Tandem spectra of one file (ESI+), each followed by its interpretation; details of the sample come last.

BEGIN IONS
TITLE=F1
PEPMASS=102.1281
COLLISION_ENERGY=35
58.0659 5 C3H8N+ loss of C3H8
72.0815 2 C4H10N+ loss of C2H6
74.0971 14 C4H12N+ loss of C2H4
102.1282 100 precursor
END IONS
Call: Tentatively Triethylamine, CCN(CC)CC (C6H15N, [M+H]+). Class: Organonitrogen compounds. Confidence 0.55. Retention time: 38 s.
Structure candidates for C6H15N [M+H]+, most likely first: Triethylamine, CCN(CC)CC: 0.55; something else: 0.45

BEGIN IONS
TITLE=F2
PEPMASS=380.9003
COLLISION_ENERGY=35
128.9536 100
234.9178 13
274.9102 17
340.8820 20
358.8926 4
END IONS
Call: Reads as inorganic or metal-containing ion. Confidence 0.80. Retention time: 45 s.

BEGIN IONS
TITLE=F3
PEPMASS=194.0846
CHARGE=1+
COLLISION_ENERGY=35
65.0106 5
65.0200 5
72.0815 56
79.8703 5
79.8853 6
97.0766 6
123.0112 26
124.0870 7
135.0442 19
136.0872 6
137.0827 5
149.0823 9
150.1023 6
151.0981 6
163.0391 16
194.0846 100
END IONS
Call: Low-mass fragments fit 72.0815 C4H10N+. No confident formula. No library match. The spectrum may be mixed. Retention time: 43 s.

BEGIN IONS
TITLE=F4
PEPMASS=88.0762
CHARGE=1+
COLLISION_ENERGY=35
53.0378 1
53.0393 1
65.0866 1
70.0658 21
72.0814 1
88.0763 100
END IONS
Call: Mass differences fit H2O to 70.0658. Low-mass fragments fit 72.0814 C4H10N+, 70.0658 C4H8N+. Often a marker: 70.0658 (proline immonium); isomers are possible. No confident formula. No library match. Retention time: 43 s.

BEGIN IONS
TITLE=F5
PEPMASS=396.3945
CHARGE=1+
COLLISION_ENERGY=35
54.0154 9
56.0179 7
58.0605 6
58.0852 8
59.0612 100 C2H7N2+
128.9538 47
END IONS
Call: Best ion formula, uncertain: C24H50N3O+. This ion alone may not settle the call. Confidence 0.70. Retention time: 42 s.

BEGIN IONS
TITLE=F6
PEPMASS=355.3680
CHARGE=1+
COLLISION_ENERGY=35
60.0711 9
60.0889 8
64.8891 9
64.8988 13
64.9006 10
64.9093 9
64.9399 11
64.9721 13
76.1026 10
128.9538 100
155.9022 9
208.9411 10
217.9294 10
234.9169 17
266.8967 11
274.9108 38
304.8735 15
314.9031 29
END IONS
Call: Best ion formula, uncertain: C22H47N2O+. This scan alone may not settle the call. Some main peaks are unassigned, so the spectrum may be mixed. Retention time: 38 s.

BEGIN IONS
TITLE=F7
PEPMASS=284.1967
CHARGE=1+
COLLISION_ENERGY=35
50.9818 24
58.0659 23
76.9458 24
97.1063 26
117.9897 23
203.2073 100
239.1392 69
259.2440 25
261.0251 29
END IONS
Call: Best ion formula, uncertain: C14H26N3O3+. This scan alone may not settle the call. Some main peaks are unassigned, so the spectrum may be mixed. Retention time: 41 s.

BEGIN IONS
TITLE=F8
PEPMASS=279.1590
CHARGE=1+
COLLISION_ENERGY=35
57.0707 4 C4H9+
60.0371 2
64.8851 3
64.9133 2
98.1215 2
128.9539 5
149.0234 100 C8H5O3+ loss of C8H18O
177.0120 2
188.1729 2
207.1672 3
237.2999 3
END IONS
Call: [M+H]+ of C16H22O4; a weak lead is Dibutyl phthalate, CCCCOC(=O)c1ccccc1C(=O)OCCCC or something close to it. Class: Benzene and substituted derivatives. Confidence 0.53. Retention time: 41 s.
Structure candidates for C16H22O4 [M+H]+, most likely first: Dibutyl phthalate, CCCCOC(=O)c1ccccc1C(=O)OCCCC: 0.53; Diisobutyl phthalate, CC(C)COC(=O)c1ccccc1C(=O)OCC(C)C: 0.16; MEHP, CCCCC(CC)COC(=O)c1ccccc1C(=O)O: 0.06; something else: 0.25

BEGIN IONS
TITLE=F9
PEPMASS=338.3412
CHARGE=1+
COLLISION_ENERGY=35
55.0551 27 C4H7+
57.0707 63 C4H9+
67.0550 11 C5H7+
69.0706 87 C5H9+
71.0863 41 C5H11+
81.0705 41 C6H9+
83.0862 86 C6H11+
85.1018 18 C6H13+
86.0607 17 C4H8NO+
93.0704 26 C7H9+
95.0861 57 C7H11+
97.0653 27 C6H9O+
97.1017 81 C7H13+
100.0761 42 C5H10NO+
107.0859 21 C8H11+
109.1016 38 C8H13+
111.0807 26 C7H11O+
111.1171 49 C8H15+
114.0918 37 C6H12NO+
121.1014 31 C9H13+
123.1168 13 C9H15+
125.0963 25 C8H13O+
125.1326 16 C9H17+
128.1070 21 C7H14NO+
135.1169 45 C10H15+
139.1118 11 C9H15O+ loss of C13H29N
142.1229 11 C8H16NO+ loss of C14H28
149.1327 36 C11H17+ loss of C11H27NO
156.1385 17 C9H18NO+ loss of C13H26
163.1481 25 C12H19+ loss of C10H25NO
167.1432 12 C11H19O+ loss of C11H25N
177.1643 12 C13H21+ loss of C9H23NO
303.3044 48 C22H39+ loss of H2O + NH3
304.8797 27
321.3152 45 C22H41O+ loss of NH3
338.3415 100 precursor
END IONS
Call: C22H44NO+; most likely C22H43NO as [M+H]+. No structure assigned. Class: Fatty Acyls. Confidence 0.94. Retention time: 37 s.

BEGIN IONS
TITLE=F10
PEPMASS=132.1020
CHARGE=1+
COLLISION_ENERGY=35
60.0451 4 C2H6NO+ loss of C4H8O
64.0668 4
67.9778 3
70.0659 42 C4H8N+ loss of C2H6O2
72.0815 19 C4H10N+ loss of C2H4O2
87.0923 58
88.0763 100 C4H10NO+ loss of C2H4O
89.1161 6
90.0554 9 C3H8NO2+ loss of C3H6
114.0916 16 C6H12NO+ loss of H2O
END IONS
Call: C6H14NO2+; most likely C6H13NO2 as [M+H]+. No structure assigned. Confidence 0.83. Retention time: 45 s.
Structure candidates for C6H13NO2 [M+H]+, most likely first: 4-(2-Hydroxyethyl)morpholine, OCCN1CCOCC1: 0.17; something else: 0.83

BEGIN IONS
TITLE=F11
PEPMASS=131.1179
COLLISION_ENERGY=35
56.0502 4 C3H6N+ loss of C3H9NO
56.0877 5
57.0706 5 C4H9+ loss of C2H6N2O
60.0452 9 C2H6NO+ loss of C4H9N
67.8888 5
67.9495 6
70.0659 28 C4H8N+ loss of C2H7NO
72.0814 8 C4H10N+ loss of C2H5NO
74.0971 9 C4H12N+ loss of C2H3NO
87.0922 100 C4H11N2+ loss of C2H4O
88.0762 37 C4H10NO+ loss of C2H5N
88.1126 88 C5H14N+ loss of HNCO
89.0716 5 C3H9N2O+ loss of C3H6
89.1159 7
90.0554 5
101.0712 6 C4H9N2O+ loss of C2H6
113.0710 6
END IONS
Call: C6H15N2O+; most likely C6H14N2O as [M+H]+. No structure assigned. Confidence 0.85. Retention time: 47 s.

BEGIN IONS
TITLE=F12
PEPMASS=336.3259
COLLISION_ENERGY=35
55.0551 50 C4H7+
57.0706 32 C4H9+
58.0316 24
65.0764 32
67.0550 71 C5H7+
69.0706 76 C5H9+
81.0704 81 C6H9+
83.0862 55 C6H11+
95.0861 100 C7H11+
97.1016 64 C7H13+
100.0760 25 C5H10NO+
109.1014 73 C8H13+
111.1171 38 C8H15+
121.1013 27 C9H13+
123.1171 55 C9H15+
128.9535 38
133.1014 30 C10H13+
135.1168 43 C10H15+
139.1117 28 C9H15O+ loss of C13H27N
147.1171 25 C11H15+ loss of C11H27NO
149.1323 21 C11H17+ loss of C11H25NO
175.1486 23 C13H19+ loss of C9H23NO
178.9057 26
237.9523 23
301.2886 53
301.9072 25
319.2997 94 C22H39O+ loss of NH3
336.3255 42 precursor
END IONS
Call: Tentatively the lipid FA 22:2 amide (C22H41NO, [M+H]+). Confidence 0.88. Retention time: 43 s.

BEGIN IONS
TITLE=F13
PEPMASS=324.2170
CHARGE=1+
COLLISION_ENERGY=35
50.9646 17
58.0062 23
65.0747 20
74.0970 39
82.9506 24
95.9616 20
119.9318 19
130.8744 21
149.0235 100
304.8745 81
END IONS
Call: Best ion formula, uncertain: C18H30NO4+. Some main peaks are unassigned, so the spectrum may be mixed. Retention time: 38 s.

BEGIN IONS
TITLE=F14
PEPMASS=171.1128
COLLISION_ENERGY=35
70.0659 3 C4H8N+ loss of C4H7NO2
72.0451 27 C3H6NO+ loss of C5H9NO
83.0862 8 C6H11+ loss of C2H4N2O2
85.0766 6 C4H9N2+ loss of C4H6O2
89.0715 44 C3H9N2O+ loss of C5H6O
100.1126 5 C6H14N+ loss of C2HNO2
110.0721 3
111.0921 44 C6H11N2+ loss of C2H4O2
112.0760 3 C6H10NO+ loss of C2H5NO
113.1073 3 C6H13N2+ loss of C2H2O2
125.1075 51 C7H13N2+ loss of CH2O2
126.0913 4 C7H12NO+ loss of CH3NO
126.1029 4
127.0866 3 C6H11N2O+ loss of C2H4O
128.9538 15
130.9579 39
153.1024 4 C8H13N2O+ loss of H2O
154.0866 4 C8H12NO2+ loss of NH3
154.1339 5
171.1130 100 precursor
END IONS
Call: C8H15N2O2+; most likely C8H14N2O2 as [M+H]+. No structure assigned. Confidence 0.79. The spectrum may be mixed. Retention time: 42 s.
Structure candidates for C8H14N2O2 [M+H]+, most likely first: CC(C)=CC(=O)NCCC(N)=O (in silico): 0.18; 1,4-diazecane-2,3-dione, O=C1NCCCCCCNC1=O: 0.04; something else: 0.78

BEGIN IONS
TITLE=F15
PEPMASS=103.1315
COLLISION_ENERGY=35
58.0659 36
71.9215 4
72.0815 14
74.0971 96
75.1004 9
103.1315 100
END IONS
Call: No confident formula. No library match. Retention time: 40 s.

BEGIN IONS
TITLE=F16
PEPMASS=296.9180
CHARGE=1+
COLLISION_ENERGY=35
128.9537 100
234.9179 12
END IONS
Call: Reads as inorganic or metal-containing ion. This scan alone may not settle the call. Confidence 0.78. Retention time: 44 s.

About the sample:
Sample origin: Bacteroides thetaiotaomicron
Mass spectrometer: Thermo Q-Exactive HF
Study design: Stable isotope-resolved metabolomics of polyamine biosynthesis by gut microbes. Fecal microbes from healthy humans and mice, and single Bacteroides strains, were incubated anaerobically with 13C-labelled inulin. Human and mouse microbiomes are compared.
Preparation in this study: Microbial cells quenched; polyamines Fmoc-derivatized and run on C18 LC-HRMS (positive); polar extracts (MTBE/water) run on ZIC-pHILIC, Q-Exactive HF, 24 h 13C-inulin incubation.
Sample: material: microbial cells; treatment: 13C-labelled inulin tracer; time: 24 h; method: HILIC-HRMS; strain: ATCC 29148
Data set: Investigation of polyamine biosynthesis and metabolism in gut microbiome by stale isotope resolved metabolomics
